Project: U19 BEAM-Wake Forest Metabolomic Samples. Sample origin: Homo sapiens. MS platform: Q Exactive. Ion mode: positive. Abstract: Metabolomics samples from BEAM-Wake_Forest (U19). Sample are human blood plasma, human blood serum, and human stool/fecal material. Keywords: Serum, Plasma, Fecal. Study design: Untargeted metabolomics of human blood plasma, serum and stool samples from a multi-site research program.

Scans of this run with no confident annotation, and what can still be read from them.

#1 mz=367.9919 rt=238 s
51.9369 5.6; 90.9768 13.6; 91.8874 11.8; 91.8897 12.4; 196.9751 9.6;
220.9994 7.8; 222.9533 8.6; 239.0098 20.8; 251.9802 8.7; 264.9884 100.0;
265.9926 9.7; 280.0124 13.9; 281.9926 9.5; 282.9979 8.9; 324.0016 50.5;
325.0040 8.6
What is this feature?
Probably not a sample metabolite as such: iron adduct ion, FeC9H14NO11+.

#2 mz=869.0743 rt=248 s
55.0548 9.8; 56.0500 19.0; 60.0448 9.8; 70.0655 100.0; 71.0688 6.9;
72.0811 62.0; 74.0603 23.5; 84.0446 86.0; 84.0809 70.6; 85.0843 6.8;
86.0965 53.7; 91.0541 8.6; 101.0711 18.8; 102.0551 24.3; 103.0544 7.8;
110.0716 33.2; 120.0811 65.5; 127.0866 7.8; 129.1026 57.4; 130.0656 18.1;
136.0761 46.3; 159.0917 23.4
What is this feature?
Small ions: 159.0917 C10H11N2+, 136.0761 C8H10NO+, 130.0656 C9H8N+, 129.1026 C6H13N2O+, 127.0866 C6H11N2O+, 120.0811 C8H10N+, 110.0716 C5H8N3+, 103.0544 C8H7+, 102.0551 C4H8NO2+, 101.0711 C4H9N2O+, 91.0541 C7H7+, 86.0965 C5H12N+, 84.0809 C5H10N+, 84.0446 C4H6NO+, 74.0603 C3H8NO+, 72.0811 C4H10N+, 70.0655 C4H8N+, 60.0448 C2H6NO+, 56.0500 C3H6N+, 55.0548 C4H7+. Often a marker: 159.0917 (tryptophan immonium), 136.0761 (tyrosine immonium), 130.0656 (indole methylene); isomers are possible.

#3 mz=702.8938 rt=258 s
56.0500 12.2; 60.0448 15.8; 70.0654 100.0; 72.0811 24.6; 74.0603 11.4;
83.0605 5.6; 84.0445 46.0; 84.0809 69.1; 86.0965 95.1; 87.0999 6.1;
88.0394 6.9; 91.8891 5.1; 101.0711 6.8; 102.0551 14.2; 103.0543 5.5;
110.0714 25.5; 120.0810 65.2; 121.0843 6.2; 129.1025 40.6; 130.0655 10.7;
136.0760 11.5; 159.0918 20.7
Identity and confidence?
Small ions: 159.0918 C10H11N2+, 136.0760 C8H10NO+, 130.0655 C9H8N+, 129.1025 C6H13N2O+, 120.0810 C8H10N+, 110.0714 C5H8N3+, 103.0543 C8H7+, 102.0551 C4H8NO2+, 101.0711 C4H9N2O+, 88.0394 C3H6NO2+, 86.0965 C5H12N+, 84.0809 C5H10N+, 84.0445 C4H6NO+, 83.0605 C4H7N2+, 74.0603 C3H8NO+, 72.0811 C4H10N+, 70.0654 C4H8N+, 60.0448 C2H6NO+, 56.0500 C3H6N+. Often a marker: 159.0918 (tryptophan immonium), 120.0810 (phenylalanine immonium), 110.0714 (histidine immonium); isomers are possible.

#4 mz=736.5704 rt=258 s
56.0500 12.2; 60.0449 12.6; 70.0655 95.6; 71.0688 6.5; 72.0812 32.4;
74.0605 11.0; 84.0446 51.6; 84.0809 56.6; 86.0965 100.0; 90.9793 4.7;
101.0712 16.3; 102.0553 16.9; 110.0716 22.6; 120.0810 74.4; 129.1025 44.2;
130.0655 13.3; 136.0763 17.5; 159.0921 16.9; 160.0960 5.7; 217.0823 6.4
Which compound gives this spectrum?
Small ions: 159.0921 C10H11N2+, 136.0763 C8H10NO+, 130.0655 C9H8N+, 129.1025 C6H13N2O+, 120.0810 C8H10N+, 110.0716 C5H8N3+, 102.0553 C4H8NO2+, 101.0712 C4H9N2O+, 86.0965 C5H12N+, 84.0809 C5H10N+, 84.0446 C4H6NO+, 74.0605 C3H8NO+, 72.0812 C4H10N+, 70.0655 C4H8N+, 60.0449 C2H6NO+, 56.0500 C3H6N+. Often a marker: 159.0921 (tryptophan immonium), 136.0763 (tyrosine immonium), 120.0810 (phenylalanine immonium); isomers are possible.

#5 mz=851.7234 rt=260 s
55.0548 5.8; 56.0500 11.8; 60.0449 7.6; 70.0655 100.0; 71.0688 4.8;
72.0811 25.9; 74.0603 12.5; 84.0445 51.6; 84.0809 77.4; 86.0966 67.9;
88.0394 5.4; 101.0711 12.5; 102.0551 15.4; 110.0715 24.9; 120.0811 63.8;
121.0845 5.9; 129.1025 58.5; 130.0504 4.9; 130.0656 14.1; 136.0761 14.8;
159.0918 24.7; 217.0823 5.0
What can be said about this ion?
Small ions: 159.0918 C10H11N2+, 136.0761 C8H10NO+, 130.0656 C9H8N+, 129.1025 C6H13N2O+, 120.0811 C8H10N+, 110.0715 C5H8N3+, 102.0551 C4H8NO2+, 101.0711 C4H9N2O+, 88.0394 C3H6NO2+, 86.0966 C5H12N+, 84.0809 C5H10N+, 84.0445 C4H6NO+, 74.0603 C3H8NO+, 72.0811 C4H10N+, 70.0655 C4H8N+, 60.0449 C2H6NO+, 56.0500 C3H6N+, 55.0548 C4H7+. Often a marker: 159.0918 (tryptophan immonium), 120.0811 (phenylalanine immonium), 110.0715 (histidine immonium); isomers are possible.

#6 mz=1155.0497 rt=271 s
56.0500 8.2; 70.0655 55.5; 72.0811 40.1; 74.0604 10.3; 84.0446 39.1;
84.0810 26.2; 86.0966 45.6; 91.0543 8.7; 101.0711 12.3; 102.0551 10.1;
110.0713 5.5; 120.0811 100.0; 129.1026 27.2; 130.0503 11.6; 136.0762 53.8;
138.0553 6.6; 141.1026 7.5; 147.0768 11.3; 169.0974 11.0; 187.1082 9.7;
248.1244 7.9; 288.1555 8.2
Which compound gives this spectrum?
Small ions: 169.0974 C8H13N2O2+, 147.0768 C5H11N2O3+, 141.1026 C7H13N2O+, 138.0553 C7H8NO2+, 136.0762 C8H10NO+, 130.0503 C5H8NO3+, 129.1026 C6H13N2O+, 120.0811 C8H10N+, 110.0713 C5H8N3+, 102.0551 C4H8NO2+, 101.0711 C4H9N2O+, 91.0543 C7H7+, 86.0966 C5H12N+, 84.0810 C5H10N+, 84.0446 C4H6NO+, 74.0604 C3H8NO+, 72.0811 C4H10N+, 70.0655 C4H8N+, 56.0500 C3H6N+. Often a marker: 136.0762 (tyrosine immonium), 120.0811 (phenylalanine immonium), 86.0966 (leucine or isoleucine immonium); isomers are possible.

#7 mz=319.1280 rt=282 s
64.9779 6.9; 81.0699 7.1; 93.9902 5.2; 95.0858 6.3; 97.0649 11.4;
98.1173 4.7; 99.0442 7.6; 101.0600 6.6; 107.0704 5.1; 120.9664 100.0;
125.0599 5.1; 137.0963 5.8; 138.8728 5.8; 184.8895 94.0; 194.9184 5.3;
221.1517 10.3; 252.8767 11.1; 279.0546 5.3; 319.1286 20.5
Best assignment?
Composition C12H25NaO6P+; not identified further. Another ion of the same compound would help confirm this. Much of the strong signal is not assigned to this ion.

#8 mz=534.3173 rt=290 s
86.0966 22.3 C5H12N+; 104.1071 100.0 C5H14NO+; 105.1105 5.7; 106.9246 5.1; 175.1108 4.7;
298.1340 5.4; 374.6527 4.7; 475.2432 24.7 C21H41NaO8P+; 534.3181 8.4 precursor
Identity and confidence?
Tentatively the lipid LPC 16:0;O (C24H50NO8P, [M+Na]+).

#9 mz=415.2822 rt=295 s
64.9778 4.3; 76.0396 14.0; 90.9765 7.9; 95.0857 4.7 C7H11+; 107.0856 6.5 C8H11+;
111.0443 4.8 C6H7O2+; 119.0858 100.0 C9H11+; 120.0892 7.5; 121.1015 4.3 C9H13+; 161.1325 4.2 C12H17+;
270.0096 4.1; 323.2736 7.6 C24H35+; 415.2823 13.3 precursor
Which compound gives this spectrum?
Composition C24H40NaO4+; not identified further. This scan alone may not settle the call.

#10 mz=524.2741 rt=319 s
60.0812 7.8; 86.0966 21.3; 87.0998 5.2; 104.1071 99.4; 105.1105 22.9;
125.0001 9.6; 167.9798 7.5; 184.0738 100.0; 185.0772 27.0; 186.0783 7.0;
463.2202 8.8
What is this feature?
Small ions: 104.1071 C5H14NO+, 86.0966 C5H12N+, 60.0812 C3H10N+. Often a marker: 104.1071 (choline); isomers are possible.

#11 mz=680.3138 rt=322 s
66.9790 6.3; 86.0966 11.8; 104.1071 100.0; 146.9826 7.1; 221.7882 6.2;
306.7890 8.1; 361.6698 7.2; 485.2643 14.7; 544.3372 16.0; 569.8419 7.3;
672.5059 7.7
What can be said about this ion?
Small ions: 104.1071 C5H14NO+, 86.0966 C5H12N+. Often a marker: 104.1071 (choline); isomers are possible.

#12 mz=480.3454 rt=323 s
60.0813 6.2 C3H10N+; 62.0605 13.0 C2H8NO+; 83.0856 4.1 C6H11+; 86.0965 37.6 C5H12N+; 104.1071 100.0 C5H14NO+;
105.1106 4.6; 125.0002 24.9 C2H6O4P+; 155.0104 4.6 C3H8O5P+; 181.0264 14.9 C5H10O5P+; 184.0737 23.9 C5H15NO4P+;
240.0996 9.8 C8H19NO5P+; 308.2950 5.7 C20H38NO+; 339.2895 31.1 C21H39O3+; 340.2932 7.4; 480.3448 29.0 precursor
Annotation?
Likely formula C24H50NO6P ([M+H]+, ion C24H51NO6P+). Likely class: Glycerophospholipids.

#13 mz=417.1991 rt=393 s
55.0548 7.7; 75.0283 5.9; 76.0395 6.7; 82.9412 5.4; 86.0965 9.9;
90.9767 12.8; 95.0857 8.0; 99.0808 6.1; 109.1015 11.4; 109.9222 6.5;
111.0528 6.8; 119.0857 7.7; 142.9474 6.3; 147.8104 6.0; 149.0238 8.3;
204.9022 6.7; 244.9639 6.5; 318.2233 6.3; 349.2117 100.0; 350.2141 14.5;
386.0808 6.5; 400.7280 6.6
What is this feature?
Small ions: 119.0857 C9H11+, 109.1015 C8H13+, 99.0808 C6H11O+, 95.0857 C7H11+, 86.0965 C5H12N+, 76.0395 C2H6NO2+, 55.0548 C4H7+.

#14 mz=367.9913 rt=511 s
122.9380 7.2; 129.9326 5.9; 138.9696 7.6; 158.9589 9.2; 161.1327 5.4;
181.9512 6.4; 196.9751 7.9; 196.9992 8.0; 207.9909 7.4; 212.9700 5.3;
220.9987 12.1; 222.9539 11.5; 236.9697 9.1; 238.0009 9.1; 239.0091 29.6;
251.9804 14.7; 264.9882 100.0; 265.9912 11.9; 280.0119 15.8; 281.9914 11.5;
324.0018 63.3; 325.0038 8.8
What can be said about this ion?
Reads as metal adduct ion.

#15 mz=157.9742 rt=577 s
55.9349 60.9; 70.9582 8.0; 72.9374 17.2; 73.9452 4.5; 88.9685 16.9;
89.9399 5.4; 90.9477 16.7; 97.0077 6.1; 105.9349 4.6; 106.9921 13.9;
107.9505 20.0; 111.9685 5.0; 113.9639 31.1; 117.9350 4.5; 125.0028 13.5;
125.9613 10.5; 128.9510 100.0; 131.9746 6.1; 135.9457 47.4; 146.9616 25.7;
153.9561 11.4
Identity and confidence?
Reads as inorganic or metal-containing ion.
